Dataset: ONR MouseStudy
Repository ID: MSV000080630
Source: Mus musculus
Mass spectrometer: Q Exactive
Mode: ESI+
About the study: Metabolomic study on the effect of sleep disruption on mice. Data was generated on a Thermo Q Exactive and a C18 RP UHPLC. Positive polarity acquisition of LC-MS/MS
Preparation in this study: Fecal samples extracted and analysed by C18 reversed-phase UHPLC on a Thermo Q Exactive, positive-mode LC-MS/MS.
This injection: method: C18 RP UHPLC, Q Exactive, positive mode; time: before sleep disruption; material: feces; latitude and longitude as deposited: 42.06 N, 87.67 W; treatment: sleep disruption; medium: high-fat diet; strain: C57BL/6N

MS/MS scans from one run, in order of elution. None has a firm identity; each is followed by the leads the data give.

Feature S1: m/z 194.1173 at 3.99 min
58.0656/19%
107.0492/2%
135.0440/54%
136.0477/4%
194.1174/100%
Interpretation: [M]+ of C11H16NO2; best candidate, uncertain: (4-carboxyphenyl)methyl-trimethylazanium, C[N+](C)(C)Cc1ccc(C(=O)O)cc1.
Peak formulas, by exact mass: 58.0656 C3H8N+; 107.0492 C7H7O+; 135.0440 C8H7O2+; 194.1174 C11H16NO2+ precursor
Ranked candidates for C11H16NO2 [M]+: (4-carboxyphenyl)methyl-trimethylazanium, C[N+](C)(C)Cc1ccc(C(=O)O)cc1: 0.57; (3-carboxyphenyl)methyl-trimethylazanium, C[N+](C)(C)Cc1cccc(C(=O)O)c1: 0.06; not listed: 0.37

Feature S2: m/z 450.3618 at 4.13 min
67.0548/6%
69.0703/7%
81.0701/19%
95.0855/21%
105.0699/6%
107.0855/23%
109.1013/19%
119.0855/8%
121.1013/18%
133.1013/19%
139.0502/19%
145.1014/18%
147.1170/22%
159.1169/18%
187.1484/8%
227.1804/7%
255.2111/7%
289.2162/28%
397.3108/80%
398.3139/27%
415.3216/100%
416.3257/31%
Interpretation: C27H48NO4+; most likely C27H44O4 as [M+NH4]+. No structure assigned.
Peak formulas, by exact mass: 67.0548 C5H7+; 69.0703 C5H9+; 81.0701 C6H9+; 95.0855 C7H11+; 105.0699 C8H9+; 107.0855 C8H11+; 109.1013 C8H13+; 119.0855 C9H11+; 121.1013 C9H13+; 133.1013 C10H13+; 145.1014 C11H13+; 147.1170 C11H15+; 159.1169 C12H15+; 187.1484 C14H19+; 227.1804 C17H23+; 289.2162 C19H29O2+; 397.3108 C27H41O2+; 415.3216 C27H43O3+
Ranked candidates for C27H44O4 [M+NH4]+: 3beta,7alpha-Dihydroxy-5-cholestenoate, CC(CCCC(C)C1CCC2C3C(O)C=C4CC(O)CCC4(C)C3CCC12C)C(=O)O: 0.17; CC(CCCC(C)C1CCC2C3=CCC4CC(O)CCC4(C)C3CC(O)C21C)C(=O)O (in silico): 0.03; not listed: 0.80

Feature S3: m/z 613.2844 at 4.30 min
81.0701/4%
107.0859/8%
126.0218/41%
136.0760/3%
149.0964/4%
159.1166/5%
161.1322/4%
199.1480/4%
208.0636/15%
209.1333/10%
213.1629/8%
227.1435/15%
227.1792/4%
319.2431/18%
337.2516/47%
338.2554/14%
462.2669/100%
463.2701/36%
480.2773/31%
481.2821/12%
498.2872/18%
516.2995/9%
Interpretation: [M+NH4]+ of C26H45NO10S2; a weak lead is 3-Sulfocholyltaurine, CC(CCC(=O)NCCS(=O)(=O)O)C1CCC2C3C(O)CC4CC(OS(=O)(=O)O)CCC4(C)C3CC(O)C12C or something close to it. Likely class: Steroids and steroid derivatives.
Peak formulas, by exact mass: 81.0701 C6H9+; 107.0859 C8H11+; 126.0218 C2H8NO3S+; 159.1166 C12H15+; 161.1322 C12H17+; 208.0636 C7H14NO4S+; 213.1629 C16H21+; 227.1435 C16H19O+; 227.1792 C17H23+; 462.2669 C22H40NO9+; 480.2773 C22H42NO10+; 516.2995 C26H46NO7S+
Ranked candidates for C26H45NO10S2 [M+NH4]+: 3-Sulfocholyltaurine, CC(CCC(=O)NCCS(=O)(=O)O)C1CCC2C3C(O)CC4CC(OS(=O)(=O)O)CCC4(C)C3CC(O)C12C: 0.28; CC(CCC(=O)NCCS(=O)(=O)O)C1CCC2C3C(OS(=O)(=O)O)CC4CC(O)CCC4(C)C3CC(O)C12C: 0.14; CC(CCC(=O)NCCS(=O)(=O)O)C1CCC2C3C(O)CC4CC(O)CCC4(C)C3CC(OS(=O)(=O)O)C12C (in silico): 0.03; not listed: 0.55

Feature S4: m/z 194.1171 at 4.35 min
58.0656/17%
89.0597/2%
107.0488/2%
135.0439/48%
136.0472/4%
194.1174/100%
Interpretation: [M]+ of C11H16NO2; best candidate, uncertain: (4-carboxyphenyl)methyl-trimethylazanium, C[N+](C)(C)Cc1ccc(C(=O)O)cc1.
Peak formulas, by exact mass: 58.0656 C3H8N+; 135.0439 C8H7O2+; 194.1174 C11H16NO2+ precursor
Ranked candidates for C11H16NO2 [M]+: (4-carboxyphenyl)methyl-trimethylazanium, C[N+](C)(C)Cc1ccc(C(=O)O)cc1: 0.57; (3-carboxyphenyl)methyl-trimethylazanium, C[N+](C)(C)Cc1cccc(C(=O)O)c1: 0.06; not listed: 0.37

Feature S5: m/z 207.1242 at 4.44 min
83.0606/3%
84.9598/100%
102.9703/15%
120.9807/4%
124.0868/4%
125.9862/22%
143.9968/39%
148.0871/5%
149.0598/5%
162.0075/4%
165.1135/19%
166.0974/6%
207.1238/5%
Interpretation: Ion formula probably C10H15N4O+. The call may need more than this one scan. Much of the strong signal is not assigned to this ion.

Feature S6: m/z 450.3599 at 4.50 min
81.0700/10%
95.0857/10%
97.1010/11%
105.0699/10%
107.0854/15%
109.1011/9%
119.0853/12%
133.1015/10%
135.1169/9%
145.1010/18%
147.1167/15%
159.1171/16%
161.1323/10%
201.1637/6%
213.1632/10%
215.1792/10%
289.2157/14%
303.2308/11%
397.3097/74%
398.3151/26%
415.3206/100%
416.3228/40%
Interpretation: C27H48NO4+; most likely C27H44O4 as [M+NH4]+. No structure assigned.
Peak formulas, by exact mass: 81.0700 C6H9+; 95.0857 C7H11+; 97.1010 C7H13+; 105.0699 C8H9+; 107.0854 C8H11+; 109.1011 C8H13+; 119.0853 C9H11+; 133.1015 C10H13+; 135.1169 C10H15+; 145.1010 C11H13+; 147.1167 C11H15+; 159.1171 C12H15+; 161.1323 C12H17+; 201.1637 C15H21+; 213.1632 C16H21+; 215.1792 C16H23+; 289.2157 C19H29O2+; 303.2308 C20H31O2+; 397.3097 C27H41O2+; 415.3206 C27H43O3+
Ranked candidates for C27H44O4 [M+NH4]+: 3beta,7alpha-Dihydroxy-5-cholestenoate, CC(CCCC(C)C1CCC2C3C(O)C=C4CC(O)CCC4(C)C3CCC12C)C(=O)O: 0.17; CC(CCCC(C)C1CCC2C3=CCC4CC(O)CCC4(C)C3CC(O)C21C)C(=O)O (in silico): 0.03; not listed: 0.80

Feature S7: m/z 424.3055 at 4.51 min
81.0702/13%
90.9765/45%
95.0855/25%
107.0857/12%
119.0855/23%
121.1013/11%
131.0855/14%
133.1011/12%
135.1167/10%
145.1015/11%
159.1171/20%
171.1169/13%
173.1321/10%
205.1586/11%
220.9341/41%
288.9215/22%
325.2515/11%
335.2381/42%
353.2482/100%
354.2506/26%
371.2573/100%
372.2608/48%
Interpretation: [M+NH4]+ of C24H38O5; probably 3-alpha-7-beta-12-keto, CC(CCC(=O)O)C1CCC2C3C(O)CC4CC(O)CCC4(C)C3CC(=O)C12C or a near isomer. Likely class: Steroids and steroid derivatives.
Peak formulas, by exact mass: 81.0702 C6H9+; 95.0855 C7H11+; 107.0857 C8H11+; 119.0855 C9H11+; 121.1013 C9H13+; 131.0855 C10H11+; 133.1011 C10H13+; 135.1167 C10H15+; 145.1015 C11H13+; 159.1171 C12H15+; 171.1169 C13H15+; 173.1321 C13H17+; 205.1586 C14H21O+; 325.2515 C23H33O+; 335.2381 C24H31O+; 353.2482 C24H33O2+; 371.2573 C24H35O3+
Ranked candidates for C24H38O5 [M+NH4]+: 3-alpha-7-beta-12-keto, CC(CCC(=O)O)C1CCC2C3C(O)CC4CC(O)CCC4(C)C3CC(=O)C12C: 0.39; 6beta,12alpha-Dihydroxy-3-oxo-5beta-cholan-24-oic Acid, CC(CCC(=O)O)C1CCC2C3CC(O)C4CC(=O)CCC4(C)C3CC(O)C12C: 0.08; CC(CCC(=O)O)C1CCC2C3CCC4CC(O)CC(=O)C4(C)C3CC(O)C12C: 0.08; CC(CCC(=O)O)C1CCC2C3C(O)C(=O)C4CC(O)CCC4(C)C3CCC12C: 0.05; CC(CCC(=O)O)C1CCC2C3C(CCC12C)C1(C)CCC(O)CC1(O)C3C=O: 0.04; not listed: 0.36

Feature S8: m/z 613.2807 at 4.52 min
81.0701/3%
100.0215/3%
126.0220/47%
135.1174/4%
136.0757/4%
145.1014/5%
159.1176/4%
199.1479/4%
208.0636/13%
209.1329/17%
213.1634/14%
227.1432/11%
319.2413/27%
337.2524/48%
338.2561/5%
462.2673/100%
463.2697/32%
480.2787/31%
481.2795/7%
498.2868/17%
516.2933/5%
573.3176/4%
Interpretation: [M+NH4]+ of C26H45NO10S2; a weak lead is 3-Sulfocholyltaurine, CC(CCC(=O)NCCS(=O)(=O)O)C1CCC2C3C(O)CC4CC(OS(=O)(=O)O)CCC4(C)C3CC(O)C12C or something close to it. Likely class: Steroids and steroid derivatives.
Peak formulas, by exact mass: 126.0220 C2H8NO3S+; 145.1014 C11H13+; 159.1176 C12H15+; 208.0636 C7H14NO4S+; 213.1634 C16H21+; 227.1432 C16H19O+
Ranked candidates for C26H45NO10S2 [M+NH4]+: 3-Sulfocholyltaurine, CC(CCC(=O)NCCS(=O)(=O)O)C1CCC2C3C(O)CC4CC(OS(=O)(=O)O)CCC4(C)C3CC(O)C12C: 0.28; CC(CCC(=O)NCCS(=O)(=O)O)C1CCC2C3C(OS(=O)(=O)O)CC4CC(O)CCC4(C)C3CC(O)C12C: 0.14; CC(CCC(=O)NCCS(=O)(=O)O)C1CCC2C3C(O)CC4CC(O)CCC4(C)C3CC(OS(=O)(=O)O)C12C (in silico): 0.03; not listed: 0.55

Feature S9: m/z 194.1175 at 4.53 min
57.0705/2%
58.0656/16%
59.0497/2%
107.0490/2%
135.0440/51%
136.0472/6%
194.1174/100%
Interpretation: [M]+ of C11H16NO2; a weak lead is (4-carboxyphenyl)methyl-trimethylazanium, C[N+](C)(C)Cc1ccc(C(=O)O)cc1 or something close to it.
Peak formulas, by exact mass: 58.0656 C3H8N+; 107.0490 C7H7O+; 135.0440 C8H7O2+; 194.1174 C11H16NO2+ precursor
Ranked candidates for C11H16NO2 [M]+: (4-carboxyphenyl)methyl-trimethylazanium, C[N+](C)(C)Cc1ccc(C(=O)O)cc1: 0.34; (3-carboxyphenyl)methyl-trimethylazanium, C[N+](C)(C)Cc1cccc(C(=O)O)c1: 0.06; not listed: 0.60

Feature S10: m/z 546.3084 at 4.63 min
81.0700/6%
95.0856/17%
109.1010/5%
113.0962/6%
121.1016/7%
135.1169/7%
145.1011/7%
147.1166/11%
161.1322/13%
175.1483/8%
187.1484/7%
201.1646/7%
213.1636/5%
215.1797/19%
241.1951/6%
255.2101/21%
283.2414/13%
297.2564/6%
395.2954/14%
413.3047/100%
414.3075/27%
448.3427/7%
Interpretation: By mass alone: 161.1322 C12H17+, 147.1166 C11H15+, 145.1011 C11H13+, 135.1169 C10H15+, 121.1016 C9H13+, 109.1010 C8H13+, 95.0856 C7H11+, 81.0700 C6H9+. Tentative formulas, best first: C27H50NO6P2+ 0.09. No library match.

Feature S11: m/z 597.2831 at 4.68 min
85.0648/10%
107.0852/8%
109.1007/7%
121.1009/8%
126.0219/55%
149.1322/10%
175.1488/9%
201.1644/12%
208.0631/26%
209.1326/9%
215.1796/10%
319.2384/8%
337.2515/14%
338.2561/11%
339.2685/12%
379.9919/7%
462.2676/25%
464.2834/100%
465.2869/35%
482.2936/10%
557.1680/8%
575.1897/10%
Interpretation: By mass alone: 149.1322 C11H17+, 121.1009 C9H13+, 109.1007 C8H13+, 107.0852 C8H11+. No formula scored well. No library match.

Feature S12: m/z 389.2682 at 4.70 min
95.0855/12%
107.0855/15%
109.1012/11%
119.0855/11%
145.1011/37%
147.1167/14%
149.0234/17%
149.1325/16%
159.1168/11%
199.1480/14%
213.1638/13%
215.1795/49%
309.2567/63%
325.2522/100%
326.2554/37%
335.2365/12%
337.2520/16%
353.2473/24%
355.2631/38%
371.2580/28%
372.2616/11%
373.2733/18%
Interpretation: [M+H]+ of C24H36O4; a weak lead is 3,12-Diketocholanic acid, CC(CCC(=O)O)C1CCC2C3CCC4CC(=O)CCC4(C)C3CC(=O)C12C or something close to it. Likely class: Steroids and steroid derivatives.
Peak formulas, by exact mass: 95.0855 C7H11+; 107.0855 C8H11+; 109.1012 C8H13+; 119.0855 C9H11+; 145.1011 C11H13+; 147.1167 C11H15+; 149.0234 C8H5O3+; 149.1325 C11H17+; 159.1168 C12H15+; 199.1480 C15H19+; 213.1638 C16H21+; 215.1795 C16H23+; 309.2567 C23H33+; 325.2522 C23H33O+; 335.2365 C24H31O+; 353.2473 C24H33O2+; 371.2580 C24H35O3+
Ranked candidates for C24H36O4 [M+H]+: 3,12-Diketocholanic acid, CC(CCC(=O)O)C1CCC2C3CCC4CC(=O)CCC4(C)C3CC(=O)C12C: 0.40; 7,12-Dioxo-5beta-cholan-24-oic acid, CC(CCC(=O)O)C1CCC2C3C(=O)CC4CCCCC4(C)C3CC(=O)C12C: 0.04; not listed: 0.56

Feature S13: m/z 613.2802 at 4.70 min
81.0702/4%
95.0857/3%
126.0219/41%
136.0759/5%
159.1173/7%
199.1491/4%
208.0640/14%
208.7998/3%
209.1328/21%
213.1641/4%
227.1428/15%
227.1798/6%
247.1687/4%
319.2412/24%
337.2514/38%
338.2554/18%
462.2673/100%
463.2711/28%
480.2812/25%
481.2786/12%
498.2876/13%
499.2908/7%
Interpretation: [M+NH4]+ of C26H45NO10S2; a weak lead is 3-Sulfocholyltaurine, CC(CCC(=O)NCCS(=O)(=O)O)C1CCC2C3C(O)CC4CC(OS(=O)(=O)O)CCC4(C)C3CC(O)C12C or something close to it.
Peak formulas, by exact mass: 126.0219 C2H8NO3S+; 136.0759 C8H10NO+; 159.1173 C12H15+; 208.0640 C7H14NO4S+; 213.1641 C16H21+; 227.1428 C16H19O+; 227.1798 C17H23+
Ranked candidates for C26H45NO10S2 [M+NH4]+: 3-Sulfocholyltaurine, CC(CCC(=O)NCCS(=O)(=O)O)C1CCC2C3C(O)CC4CC(OS(=O)(=O)O)CCC4(C)C3CC(O)C12C: 0.28; CC(CCC(=O)NCCS(=O)(=O)O)C1CCC2C3C(OS(=O)(=O)O)CC4CC(O)CCC4(C)C3CC(O)C12C: 0.14; CC(CCC(=O)NCCS(=O)(=O)O)C1CCC2C3C(O)CC4CC(O)CCC4(C)C3CC(OS(=O)(=O)O)C12C (in silico): 0.03; not listed: 0.55

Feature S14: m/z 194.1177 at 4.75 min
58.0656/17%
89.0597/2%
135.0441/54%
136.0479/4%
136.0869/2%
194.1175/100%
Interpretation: [M]+ of C11H16NO2; best candidate, uncertain: (4-carboxyphenyl)methyl-trimethylazanium, C[N+](C)(C)Cc1ccc(C(=O)O)cc1.
Peak formulas, by exact mass: 58.0656 C3H8N+; 135.0441 C8H7O2+; 194.1175 C11H16NO2+ precursor
Ranked candidates for C11H16NO2 [M]+: (4-carboxyphenyl)methyl-trimethylazanium, C[N+](C)(C)Cc1ccc(C(=O)O)cc1: 0.57; (3-carboxyphenyl)methyl-trimethylazanium, C[N+](C)(C)Cc1cccc(C(=O)O)c1: 0.06; not listed: 0.37

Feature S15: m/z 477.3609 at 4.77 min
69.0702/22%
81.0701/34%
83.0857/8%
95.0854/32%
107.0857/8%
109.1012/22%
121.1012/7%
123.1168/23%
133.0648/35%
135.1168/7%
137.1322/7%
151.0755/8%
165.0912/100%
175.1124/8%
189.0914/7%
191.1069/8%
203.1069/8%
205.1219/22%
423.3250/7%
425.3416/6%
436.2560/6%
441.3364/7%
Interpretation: C29H49O5+; most likely C29H48O5 as [M+H]+. No structure assigned.
Peak formulas, by exact mass: 69.0702 C5H9+; 81.0701 C6H9+; 83.0857 C6H11+; 95.0854 C7H11+; 107.0857 C8H11+; 109.1012 C8H13+; 121.1012 C9H13+; 123.1168 C9H15+; 133.0648 C9H9O+; 135.1168 C10H15+; 137.1322 C10H17+; 151.0755 C9H11O2+; 165.0912 C10H13O2+; 175.1124 C12H15O+; 189.0914 C12H13O2+; 191.1069 C12H15O2+; 203.1069 C13H15O2+; 205.1219 C13H17O2+; 423.3250 C29H43O2+; 441.3364 C29H45O3+
Ranked candidates for C29H48O5 [M+H]+: CC1=C(C)C(=O)C(CCC(C)(O)CCCC(C)CCCC(C)CCCC(C)C(=O)O)=C(C)C1=O: 0.20; not listed: 0.80

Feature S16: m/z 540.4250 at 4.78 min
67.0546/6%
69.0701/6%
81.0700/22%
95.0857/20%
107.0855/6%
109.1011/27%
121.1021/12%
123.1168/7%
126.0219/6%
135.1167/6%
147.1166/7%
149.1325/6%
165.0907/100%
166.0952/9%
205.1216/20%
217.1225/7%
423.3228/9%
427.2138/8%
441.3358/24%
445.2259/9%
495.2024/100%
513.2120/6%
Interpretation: By mass alone: 149.1325 C11H17+, 147.1166 C11H15+, 135.1167 C10H15+, 123.1168 C9H15+, 121.1021 C9H13+, 109.1011 C8H13+, 107.0855 C8H11+, 95.0857 C7H11+, 81.0700 C6H9+, 69.0701 C5H9+, 67.0546 C5H7+. No formula scored well. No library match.

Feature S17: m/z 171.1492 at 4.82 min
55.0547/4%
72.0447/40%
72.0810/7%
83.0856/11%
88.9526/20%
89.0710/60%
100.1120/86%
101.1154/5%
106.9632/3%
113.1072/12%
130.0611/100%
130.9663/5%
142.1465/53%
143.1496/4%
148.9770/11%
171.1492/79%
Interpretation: C9H19N2O+; most likely C9H18N2O as [M+H]+. No structure assigned.
Peak formulas, by exact mass: 55.0547 C4H7+; 72.0447 C3H6NO+; 72.0810 C4H10N+; 83.0856 C6H11+; 89.0710 C3H9N2O+; 100.1120 C6H14N+; 113.1072 C6H13N2+; 171.1492 C9H19N2O+ precursor

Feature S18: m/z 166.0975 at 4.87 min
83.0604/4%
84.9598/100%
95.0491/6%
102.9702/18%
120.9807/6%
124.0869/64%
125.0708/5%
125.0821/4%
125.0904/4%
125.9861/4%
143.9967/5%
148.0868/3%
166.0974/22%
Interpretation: The ion is C8H12N3O+. A better scan would help confirm this. Much of the strong signal is not assigned to this ion.

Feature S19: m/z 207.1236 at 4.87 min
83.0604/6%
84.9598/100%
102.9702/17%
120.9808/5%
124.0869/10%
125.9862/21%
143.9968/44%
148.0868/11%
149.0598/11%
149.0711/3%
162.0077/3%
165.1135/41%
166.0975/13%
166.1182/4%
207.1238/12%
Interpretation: The ion is C10H15N4O+. A better scan would help confirm this. Much of the strong signal is not assigned to this ion.

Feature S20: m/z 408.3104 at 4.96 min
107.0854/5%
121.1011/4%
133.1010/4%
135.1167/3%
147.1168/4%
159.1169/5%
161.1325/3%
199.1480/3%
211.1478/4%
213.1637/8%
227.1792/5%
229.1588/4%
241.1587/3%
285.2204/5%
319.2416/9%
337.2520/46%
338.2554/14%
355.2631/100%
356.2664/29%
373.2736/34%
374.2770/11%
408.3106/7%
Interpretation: [M+NH4]+ of C24H38O4; a weak lead is 7alpha-hydroxy-3-oxo-5beta-cholan-24-oate, CC(CCC(=O)O)C1CCC2C3C(O)CC4CC(=O)CCC4(C)C3CCC12C or something close to it.
Peak formulas, by exact mass: 107.0854 C8H11+; 121.1011 C9H13+; 147.1168 C11H15+; 159.1169 C12H15+; 213.1637 C16H21+; 319.2416 C24H31+; 337.2520 C24H33O+; 355.2631 C24H35O2+; 373.2736 C24H37O3+; 408.3106 C24H42NO4+ precursor
Ranked candidates for C24H38O4 [M+NH4]+: Apocholic acid, CC(CCC(=O)O)C1CCC2=C3CCC4CC(O)CCC4(C)C3CC(O)C21C: 0.30; 7alpha-hydroxy-3-oxo-5beta-cholan-24-oate, CC(CCC(=O)O)C1CCC2C3C(O)CC4CC(=O)CCC4(C)C3CCC12C: 0.12; not listed: 0.58

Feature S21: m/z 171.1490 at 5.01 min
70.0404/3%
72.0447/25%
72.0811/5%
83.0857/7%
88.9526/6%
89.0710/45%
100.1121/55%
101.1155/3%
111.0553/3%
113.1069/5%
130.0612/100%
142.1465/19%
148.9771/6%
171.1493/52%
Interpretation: C9H19N2O+; most likely C9H18N2O as [M+H]+. No structure assigned.
Peak formulas, by exact mass: 72.0447 C3H6NO+; 72.0811 C4H10N+; 83.0857 C6H11+; 89.0710 C3H9N2O+; 100.1121 C6H14N+; 113.1069 C6H13N2+; 171.1493 C9H19N2O+ precursor
Ranked candidates for C9H18N2O [M+H]+: 2-amino-N-cyclohexylpropanamide, CC(N)C(=O)NC1CCCCC1: 0.22; 1-Cyclohexyl-3-ethylurea, CCNC(=O)NC1CCCCC1: 0.12; not listed: 0.66

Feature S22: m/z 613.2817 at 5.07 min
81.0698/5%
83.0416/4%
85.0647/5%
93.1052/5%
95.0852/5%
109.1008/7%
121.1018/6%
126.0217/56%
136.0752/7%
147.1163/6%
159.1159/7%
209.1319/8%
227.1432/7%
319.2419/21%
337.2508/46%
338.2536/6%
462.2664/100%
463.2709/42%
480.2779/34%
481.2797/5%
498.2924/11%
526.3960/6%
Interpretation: [M+NH4]+ of C26H45NO10S2; a weak lead is 3-Sulfocholyltaurine, CC(CCC(=O)NCCS(=O)(=O)O)C1CCC2C3C(O)CC4CC(OS(=O)(=O)O)CCC4(C)C3CC(O)C12C or something close to it. Likely class: Steroids and steroid derivatives.
Peak formulas, by exact mass: 81.0698 C6H9+; 85.0647 C5H9O+; 95.0852 C7H11+; 109.1008 C8H13+; 121.1018 C9H13+; 126.0217 C2H8NO3S+; 136.0752 C8H10NO+; 147.1163 C11H15+; 159.1159 C12H15+; 227.1432 C16H19O+; 462.2664 C22H40NO9+; 498.2924 C23H48NO6S2+
Ranked candidates for C26H45NO10S2 [M+NH4]+: 3-Sulfocholyltaurine, CC(CCC(=O)NCCS(=O)(=O)O)C1CCC2C3C(O)CC4CC(OS(=O)(=O)O)CCC4(C)C3CC(O)C12C: 0.28; CC(CCC(=O)NCCS(=O)(=O)O)C1CCC2C3C(OS(=O)(=O)O)CC4CC(O)CCC4(C)C3CC(O)C12C: 0.14; CC(CCC(=O)NCCS(=O)(=O)O)C1CCC2C3C(O)CC4CC(O)CCC4(C)C3CC(OS(=O)(=O)O)C12C (in silico): 0.03; not listed: 0.55
